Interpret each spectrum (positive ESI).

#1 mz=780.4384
85.063  20 C5H9O+ | 109.027  27 C6H5O2+ | 127.038  48 C6H7O3+ | 211.097  100 C11H15O4+ | 229.105  28 C11H17O5+ | 253.101  15 C20H13+ | 268.119  15 C13H18NO5+ | 295.155  37 C16H23O5+ | 311.146  17 | 393.146  27 C27H21O3+ | 415.233  36 C21H35O8+ | 416.236  15 | 453.167  81 | 454.168  23
Best ion formula, uncertain: C37H66NO16+. Class: Saccharolipids. Elutes at 257 s.

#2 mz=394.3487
134.096  67 C9H12N+ | 135.100  7 | 322.255  8 C23H32N+ (*C(C)(C)c1ccc(Nc2ccc(C(C)(C)CC(C)(C)C)cc2)cc1) | 323.259  6 | 394.349  100 C28H44N+ precursor
[M+H]+ of C28H43N, probably DODPA, CC(C)(C)CC(C)(C)c1ccc(Nc2ccc(C(C)(C)CC(C)(C)C)cc2)cc1. Class: Benzene and substituted derivatives. Elutes at 341 s.
Chance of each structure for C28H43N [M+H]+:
DODPA, CC(C)(C)CC(C)(C)c1ccc(Nc2ccc(C(C)(C)CC(C)(C)C)cc2)cc1 (70%)
CCCCCC(C)(C)c1ccc(Nc2ccc(C(C)(C)CCCCC)cc2)cc1 (12%)
CCC(C)(C)C(C)(C)c1ccc(Nc2ccc(C(C)(C)C(C)(C)CC)cc2)cc1 (4%)
other (14%)

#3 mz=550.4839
81.069  20 C6H9+ | 93.069  17 C7H9+ | 95.085  7 C7H11+ | 107.085  13 C8H11+ | 121.103  12 C9H13+ | 163.147  25 C12H19+ | 280.308  7 | 282.317  14 C19H40N+ | 370.343  8 | 486.470  12 C33H60NO+ (loss of CH2O2 + H2O) | 504.474  16 C33H62NO2+ (loss of CH2O2) | 532.477  32 C34H62NO3+ (loss of H2O) | 533.479  11 | 550.489  100 C34H64NO4+ precursor
Best ion formula, uncertain: C34H64NO4+. Elutes at 361 s.

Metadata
Mass spectrometer: Maxis II HD Bruker q-TOF
Study design: A spectral library of natural product standards from the NIH NGC collection, analysed by untargeted LC-MS/MS in positive ionization mode. Each run is a pooled well of pure compounds from a 96-well plate, so there are no experimental groups to compare.
Sample metadata: run type: standard; material: 3-hydroxy-2-methylpyran-4-one
Project: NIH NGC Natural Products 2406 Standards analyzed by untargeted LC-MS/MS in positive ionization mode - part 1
